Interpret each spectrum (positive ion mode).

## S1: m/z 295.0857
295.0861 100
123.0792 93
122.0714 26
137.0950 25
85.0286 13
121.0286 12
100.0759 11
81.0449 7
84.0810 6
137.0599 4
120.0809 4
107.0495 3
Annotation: Ion formula probably C12H15N4O3S+. RT 40 s.
Peak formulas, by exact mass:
- 295.0861: C12H15N4O3S+ (precursor)
- 137.0950: C7H11N3+•
- 137.0599: C8H9O2+ loss of C4H6N4OS
- 123.0792: C6H9N3+•
- 122.0714: C6H8N3+ loss of C6H7NO3S
- 121.0286: C7H5O2+ loss of C5H10N4OS
- 120.0809: C8H10N+ loss of C4H5N3O3S
- 100.0759: C5H10NO+ loss of C7H5N3O2S
- 85.0286: C4H5O2+
- 84.0810: C5H10N+
- 81.0449: C4H5N2+
Ranked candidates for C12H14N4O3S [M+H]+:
- Cc1ncc(Cn2c(C)c(CC(=O)O)sc2=O)c(N)n1 (in silico) 0.13
- something else 0.87

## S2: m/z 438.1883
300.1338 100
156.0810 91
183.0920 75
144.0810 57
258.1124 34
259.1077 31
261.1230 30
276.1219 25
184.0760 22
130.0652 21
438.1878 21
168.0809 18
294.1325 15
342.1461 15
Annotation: C20H28N3O8+; most likely C20H27N3O8 as [M+H]+. No structure assigned. This scan alone may not settle the call. RT 41 s.
Peak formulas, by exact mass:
- 438.1878: C20H28N3O8+ (precursor)
- 342.1461: C18H20N3O4+ loss of C2H8O4
- 300.1338: C16H18N3O3+ loss of C4H10O5
- 294.1325: C15H20NO5+ loss of C5H8N2O3
- 276.1219: C15H18NO4+ loss of C5H10N2O4
- 261.1230: C14H17N2O3+ loss of C6H11NO5
- 259.1077: C14H15N2O3+ loss of C6H13NO5
- 258.1124: C15H16NO3+ loss of C5H12N2O5
- 184.0760: C12H10NO+
- 183.0920: C12H11N2+
- 168.0809: C12H10N+
- 156.0810: C11H10N+
- 144.0810: C10H10N+
- 130.0652: C9H8N+

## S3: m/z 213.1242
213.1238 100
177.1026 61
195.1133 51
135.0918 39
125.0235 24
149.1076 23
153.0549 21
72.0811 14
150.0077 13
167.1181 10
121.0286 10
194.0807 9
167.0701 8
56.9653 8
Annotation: C10H17N2O3+; most likely C10H16N2O3 as [M+H]+. No structure assigned. This scan alone may not settle the call. RT 42 s.
Peak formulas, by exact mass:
- 213.1238: C10H17N2O3+ (precursor)
- 195.1133: C10H15N2O2+ loss of H2O
- 177.1026: C10H13N2O+ loss of 2 H2O
- 167.1181: C9H15N2O+ loss of CH2O2
- 167.0701: C9H11O3+ loss of CH6N2
- 153.0549: C8H9O3+ loss of C2H8N2
- 149.1076: C9H13N2+ loss of CH2O2 + H2O
- 135.0918: C8H11N2+ loss of C2H6O3
- 125.0235: C6H5O3+ loss of C4H12N2
- 121.0286: C7H5O2+ loss of C3H12N2O
- 72.0811: C4H10N+ loss of C6H7NO3
Ranked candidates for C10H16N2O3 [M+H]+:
- NCCCCNC(=O)C=CC=CC(=O)O (in silico) 0.06
- NCCCCNC(=O)c1ccc(CO)o1 (in silico) 0.04
- something else 0.90

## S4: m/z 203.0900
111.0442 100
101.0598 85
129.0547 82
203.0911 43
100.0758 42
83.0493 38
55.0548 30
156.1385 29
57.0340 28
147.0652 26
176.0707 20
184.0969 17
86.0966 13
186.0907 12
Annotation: Small ions: 83.0493 C5H7O+, 57.0340 C3H5O+, 55.0548 C4H7+. RT 42 s.

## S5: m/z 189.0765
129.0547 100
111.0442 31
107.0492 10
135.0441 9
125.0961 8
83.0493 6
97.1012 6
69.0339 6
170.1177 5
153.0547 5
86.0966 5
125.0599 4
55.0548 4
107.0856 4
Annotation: C8H13O5+; most likely C8H12O5 as [M+H]+. No structure assigned. RT 43 s.
Peak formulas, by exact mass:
- 153.0547: C8H9O3+ loss of 2 H2O
- 135.0441: C8H7O2+ loss of 3 H2O
- 129.0547: C6H9O3+ loss of C2H4O2
- 125.0599: C7H9O2+ loss of CH2O2 + H2O
- 111.0442: C6H7O2+ loss of C2H6O3
- 107.0492: C7H7O+ loss of CH6O4
- 83.0493: C5H7O+ loss of C3H6O4
- 69.0339: C4H5O+ loss of C4H8O4
- 55.0548: C4H7+ loss of C4H6O5

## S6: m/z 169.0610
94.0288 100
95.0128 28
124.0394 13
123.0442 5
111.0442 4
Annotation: C7H9N2O3+; most likely C7H8N2O3 as [M+H]+. No structure assigned. RT 44 s.
Peak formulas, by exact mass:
- 124.0394: C6H6NO2+ loss of CH3NO
- 95.0128: C5H3O2+ loss of C2H6N2O
- 94.0288: C5H4NO+ loss of C2H5NO2

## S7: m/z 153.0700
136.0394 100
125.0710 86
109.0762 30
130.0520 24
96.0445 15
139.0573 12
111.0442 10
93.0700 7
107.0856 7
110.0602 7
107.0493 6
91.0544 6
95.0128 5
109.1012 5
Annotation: Not annotated. RT 45 s.

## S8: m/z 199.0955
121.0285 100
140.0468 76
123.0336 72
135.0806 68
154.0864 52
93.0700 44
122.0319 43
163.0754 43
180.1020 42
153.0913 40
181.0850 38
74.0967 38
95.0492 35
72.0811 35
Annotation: Neutral losses: H2O to 181.0850, 2 H2O to 163.0754, CH2O2 to 153.0913, CH2O2 + H2O to 135.0806. Small ions: 93.0700 C7H9+. RT 47 s.

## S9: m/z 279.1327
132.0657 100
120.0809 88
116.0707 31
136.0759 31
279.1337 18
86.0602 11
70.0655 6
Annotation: Likely tyrosyl-proline, NC(Cc1ccc(O)cc1)C(=O)N1CCCC1C(=O)O or a close isomer (C14H18N2O4, [M+H]+). Class: Carboxylic acids and derivatives. RT 47 s.
Peak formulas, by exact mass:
- 279.1337: C14H19N2O4+ (precursor)
- 136.0759: C8H10NO+ loss of C6H9NO3
- 132.0657: C5H10NO3+ loss of C9H9NO
- 120.0809: C8H10N+ loss of C6H9NO4
- 116.0707: C5H10NO2+ loss of C9H9NO2
- 86.0602: C4H8NO+ loss of C10H11NO3
- 70.0655: C4H8N+
Ranked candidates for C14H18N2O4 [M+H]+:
- tyrosyl-proline, NC(Cc1ccc(O)cc1)C(=O)N1CCCC1C(=O)O 0.32
- NC(Cc1ccccc1)C(=O)N1CC(O)CC1C(=O)O 0.12
- something else 0.56

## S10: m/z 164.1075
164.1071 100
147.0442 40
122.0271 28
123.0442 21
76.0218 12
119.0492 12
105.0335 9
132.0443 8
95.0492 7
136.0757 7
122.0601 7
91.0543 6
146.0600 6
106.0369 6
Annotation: Ion formula probably C10H14NO+. Possibly formed in the source. RT 47 s.

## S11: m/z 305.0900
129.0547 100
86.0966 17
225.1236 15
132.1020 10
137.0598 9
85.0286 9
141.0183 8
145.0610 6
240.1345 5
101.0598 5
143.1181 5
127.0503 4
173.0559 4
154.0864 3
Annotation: Ion formula probably C13H18KN2O4+. This ion alone may not settle the call. RT 48 s.
Peak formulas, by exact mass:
- 225.1236: C11H17N2O3+ loss of C2HKO
- 145.0610: C5H9N2O3+ loss of C8H9KO
- 143.1181: C7H15N2O+ loss of C6H3KO3
- 141.0183: C6H5O4+ loss of C7H13KN2
- 137.0598: C8H9O2+ loss of C5H9KN2O2
- 132.1020: C6H14NO2+ loss of C7H4KNO2
- 129.0547: C6H9O3+ loss of C7H9KN2O
- 127.0503: C5H7N2O2+ loss of C8H11KO2
- 101.0598: C5H9O2+
- 86.0966: C5H12N+
- 85.0286: C4H5O2+

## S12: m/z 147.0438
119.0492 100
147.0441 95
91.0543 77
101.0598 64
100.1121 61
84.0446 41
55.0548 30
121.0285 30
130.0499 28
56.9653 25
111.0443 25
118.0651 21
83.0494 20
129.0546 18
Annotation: Neutral losses: CO to 119.0492. Small ions: 111.0443 C6H7O2+, 91.0543 C7H7+, 84.0446 C4H6NO+, 83.0494 C5H7O+, 55.0548 C4H7+. Possible markers: 91.0543 (benzyl or tropylium), 84.0446 (glutamate or glutamine fragment). RT 48 s.

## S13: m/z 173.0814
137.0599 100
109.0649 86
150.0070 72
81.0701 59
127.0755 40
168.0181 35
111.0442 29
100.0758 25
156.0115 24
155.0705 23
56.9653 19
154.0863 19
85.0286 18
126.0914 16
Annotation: Neutral losses: H2O to 155.0705, 2 H2O to 137.0599, CH2O2 to 127.0755, CH2O2 + H2O to 109.0649. Small ions: 155.0705 C8H11O3+, 85.0286 C4H5O2+, 81.0701 C6H9+. RT 49 s.

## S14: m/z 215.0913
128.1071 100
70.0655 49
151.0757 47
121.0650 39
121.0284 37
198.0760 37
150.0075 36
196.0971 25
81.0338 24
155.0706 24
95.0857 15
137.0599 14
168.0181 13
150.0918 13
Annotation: Neutral losses: C2H4O2 to 155.0706, CH2O2 + H2O to 151.0757. Small ions: 155.0706 C8H11O3+, 150.0918 C9H12NO+, 121.0650 C8H9O+, 95.0857 C7H11+, 81.0338 C5H5O+, 70.0655 C4H8N+. Possible markers: 70.0655 (proline immonium). RT 49 s.

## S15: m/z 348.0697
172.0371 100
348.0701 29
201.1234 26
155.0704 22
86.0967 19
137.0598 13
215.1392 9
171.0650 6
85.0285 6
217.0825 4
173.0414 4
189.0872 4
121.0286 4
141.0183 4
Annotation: C14H15NNaO8+; most likely C14H15NO8 as [M+Na]+. No structure assigned. RT 50 s.
Peak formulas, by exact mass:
- 348.0701: C14H15NNaO8+ (precursor)
- 217.0825: C11H14NaO3+ loss of C3HNO5
- 172.0371: C8H7NNaO2+ loss of C6H8O6
- 171.0650: C8H11O4+ loss of C6H4NNaO4
- 155.0704: C8H11O3+ loss of C6H4NNaO5
- 137.0598: C8H9O2+
- 85.0285: C4H5O2+
Ranked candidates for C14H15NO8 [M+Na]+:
- Dihyroxy-1H-indole glucuronide I, O=C(O)C1OC(Oc2cc3[nH]ccc3cc2O)C(O)C(O)C1O 0.08
- O=C1Nc2ccccc2C1OC1OC(C(=O)O)C(O)C(O)C1O (in silico) 0.05
- something else 0.87

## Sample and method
Species: Homo sapiens
Acquired on: Q Exactive
Preparation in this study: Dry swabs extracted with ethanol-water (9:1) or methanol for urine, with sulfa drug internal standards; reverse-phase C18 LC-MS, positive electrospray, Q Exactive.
Run details: material: urine; extract: methanol; method: C18 positive ESI, Q Exactive; clinical group: healthy
Title: Amerindians UrbanizationGradient
